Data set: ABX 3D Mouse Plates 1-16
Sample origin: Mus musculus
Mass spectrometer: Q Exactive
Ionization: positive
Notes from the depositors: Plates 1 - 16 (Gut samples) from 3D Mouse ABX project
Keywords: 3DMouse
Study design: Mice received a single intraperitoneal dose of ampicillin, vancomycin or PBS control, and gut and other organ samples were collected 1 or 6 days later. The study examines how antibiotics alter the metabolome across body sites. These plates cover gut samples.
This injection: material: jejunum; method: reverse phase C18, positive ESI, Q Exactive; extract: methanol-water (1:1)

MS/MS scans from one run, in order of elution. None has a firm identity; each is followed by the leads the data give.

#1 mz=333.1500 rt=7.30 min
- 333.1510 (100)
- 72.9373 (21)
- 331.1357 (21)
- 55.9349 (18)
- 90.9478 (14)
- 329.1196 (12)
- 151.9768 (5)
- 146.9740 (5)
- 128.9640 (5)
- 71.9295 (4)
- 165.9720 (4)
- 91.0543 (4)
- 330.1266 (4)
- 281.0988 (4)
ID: Probably not a sample metabolite as such: iron adduct ion, FeC16H27N3O+.

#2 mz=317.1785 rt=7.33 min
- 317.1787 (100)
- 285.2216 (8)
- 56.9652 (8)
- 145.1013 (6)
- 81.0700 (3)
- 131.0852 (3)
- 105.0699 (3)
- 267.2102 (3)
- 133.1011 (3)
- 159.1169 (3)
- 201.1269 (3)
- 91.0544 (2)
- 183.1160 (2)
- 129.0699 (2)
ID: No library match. No formula scored well. Low-mass fragments fit 159.1169 C12H15+, 145.1013 C11H13+, 133.1011 C10H13+, 131.0852 C10H11+, 129.0699 C10H9+, 105.0699 C8H9+, 91.0544 C7H7+, 81.0700 C6H9+. Possible markers: 91.0544 (benzyl or tropylium).

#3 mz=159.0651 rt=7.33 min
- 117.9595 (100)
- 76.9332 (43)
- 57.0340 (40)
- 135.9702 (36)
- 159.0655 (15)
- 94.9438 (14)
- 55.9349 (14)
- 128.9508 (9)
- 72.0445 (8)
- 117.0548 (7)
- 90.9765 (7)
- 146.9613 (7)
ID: Likely formula C7H10O4 ([M+H]+, ion C7H11O4+).

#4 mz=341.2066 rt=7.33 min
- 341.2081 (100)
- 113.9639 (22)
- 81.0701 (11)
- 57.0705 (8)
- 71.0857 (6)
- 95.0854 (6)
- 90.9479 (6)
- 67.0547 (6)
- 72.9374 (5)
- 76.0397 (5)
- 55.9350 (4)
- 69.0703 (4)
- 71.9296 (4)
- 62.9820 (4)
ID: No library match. No formula scored well. Low-mass fragments fit 95.0854 C7H11+, 81.0701 C6H9+, 76.0397 C2H6NO2+, 71.0857 C5H11+, 69.0703 C5H9+, 67.0547 C5H7+, 57.0705 C4H9+.

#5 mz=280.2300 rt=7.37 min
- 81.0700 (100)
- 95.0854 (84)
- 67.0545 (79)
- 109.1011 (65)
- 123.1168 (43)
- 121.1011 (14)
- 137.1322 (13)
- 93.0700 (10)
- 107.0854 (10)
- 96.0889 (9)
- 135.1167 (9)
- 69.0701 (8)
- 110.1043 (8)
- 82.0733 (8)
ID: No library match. No formula scored well. Low-mass fragments fit 69.0701 C5H9+, 67.0545 C5H7+.

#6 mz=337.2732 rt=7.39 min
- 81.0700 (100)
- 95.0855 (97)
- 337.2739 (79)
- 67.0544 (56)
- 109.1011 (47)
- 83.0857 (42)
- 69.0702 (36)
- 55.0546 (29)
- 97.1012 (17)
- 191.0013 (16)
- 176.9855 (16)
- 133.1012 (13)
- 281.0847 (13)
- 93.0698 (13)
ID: Tentatively the lipid MG 18:2 (C21H38O4, [M+H-H2O]+).
Peak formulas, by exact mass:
  55.0546 C4H7+
  67.0544 C5H7+
  69.0702 C5H9+
  81.0700 C6H9+
  83.0857 C6H11+
  93.0698 C7H9+
  95.0855 C7H11+
  97.1012 C7H13+
  109.1011 C8H13+
  133.1012 C10H13+
  337.2739 C21H37O3+ (precursor)

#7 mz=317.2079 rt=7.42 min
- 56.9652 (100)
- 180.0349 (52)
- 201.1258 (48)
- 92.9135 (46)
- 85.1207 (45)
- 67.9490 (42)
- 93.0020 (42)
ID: Ion formula C18H30NaO3+; adduct and structure open. Another ion of the same compound would help confirm this.

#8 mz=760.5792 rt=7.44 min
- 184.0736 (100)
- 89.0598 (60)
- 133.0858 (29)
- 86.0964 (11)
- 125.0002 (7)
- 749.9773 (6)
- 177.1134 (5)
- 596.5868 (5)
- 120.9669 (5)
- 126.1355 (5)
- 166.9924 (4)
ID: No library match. No formula scored well. Low-mass fragments fit 133.0858 C6H13O3+, 89.0598 C4H9O2+, 86.0964 C5H12N+. Possible markers: 133.0858 (polyethylene glycol unit), 89.0598 (polyethylene glycol unit).

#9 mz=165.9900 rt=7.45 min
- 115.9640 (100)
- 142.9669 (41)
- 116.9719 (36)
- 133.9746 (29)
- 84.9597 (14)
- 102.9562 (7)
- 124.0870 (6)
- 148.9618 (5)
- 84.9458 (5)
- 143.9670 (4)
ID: Reads as inorganic or metal-containing ion.

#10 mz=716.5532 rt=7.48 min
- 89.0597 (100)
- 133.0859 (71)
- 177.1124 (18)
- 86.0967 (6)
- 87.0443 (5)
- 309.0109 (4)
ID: Likely formula C36H74O12 ([M+NH4]+, ion C36H78NO12+). Likely class: Organooxygen compounds.
Peak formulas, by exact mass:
  87.0443 C4H7O2+
  89.0597 C4H9O2+
  133.0859 C6H13O3+
  177.1124 C8H17O4+
Structure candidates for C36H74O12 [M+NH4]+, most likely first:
  0.46 CCCCCCCCCCCCCCOCCOCCOCCOCCOCCOCCOCCOCCOCCOCCOCCO
  0.54 other

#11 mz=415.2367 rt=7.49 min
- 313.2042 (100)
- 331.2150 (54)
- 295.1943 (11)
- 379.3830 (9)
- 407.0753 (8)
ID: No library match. Ranked ion formulas (unconfirmed): C18H41O6P2+ (78% of fragment height).

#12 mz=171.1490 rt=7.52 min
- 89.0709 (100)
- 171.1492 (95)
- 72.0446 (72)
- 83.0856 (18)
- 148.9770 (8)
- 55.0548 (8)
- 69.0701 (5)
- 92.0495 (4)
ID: Likely formula C9H18N2O ([M+H]+, ion C9H19N2O+).
Peak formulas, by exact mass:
  55.0548 C4H7+ loss of C5H12N2O
  69.0701 C5H9+ loss of C4H10N2O
  72.0446 C3H6NO+ loss of C6H13N
  83.0856 C6H11+ loss of C3H8N2O
  89.0709 C3H9N2O+ loss of C6H10
  92.0495 C6H6N+ loss of C3H13NO
  171.1492 C9H19N2O+ (precursor)
Structure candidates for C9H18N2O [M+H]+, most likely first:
  0.28 3-Cyclohexyl-1,1-dimethylurea, CN(C)C(=O)NC1CCCCC1
  0.72 other

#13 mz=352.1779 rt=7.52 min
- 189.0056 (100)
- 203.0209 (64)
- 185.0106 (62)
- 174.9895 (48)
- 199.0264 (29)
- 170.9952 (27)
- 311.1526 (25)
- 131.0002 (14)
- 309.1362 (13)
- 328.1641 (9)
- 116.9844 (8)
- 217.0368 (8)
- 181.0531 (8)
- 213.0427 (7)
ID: Reads as metal adduct ion.

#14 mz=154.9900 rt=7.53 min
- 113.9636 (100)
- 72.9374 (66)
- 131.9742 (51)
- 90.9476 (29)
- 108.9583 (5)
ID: Reads as inorganic or metal-containing ion.

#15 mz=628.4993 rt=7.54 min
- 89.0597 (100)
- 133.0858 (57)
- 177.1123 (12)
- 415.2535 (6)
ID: Tentatively CCCCCCCCCCCCCCOCCOCCOCCOCCOCCOCCOCCOCCOCCO or a related isomer (C32H66O10, [M+NH4]+). Likely class: Organooxygen compounds.
Peak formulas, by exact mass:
  89.0597 C4H9O2+
  133.0858 C6H13O3+
  177.1123 C8H17O4+
  415.2535 C18H39O10+
Structure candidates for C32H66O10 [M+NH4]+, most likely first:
  0.66 CCCCCCCCCCCCCCOCCOCCOCCOCCOCCOCCOCCOCCOCCO
  0.34 other
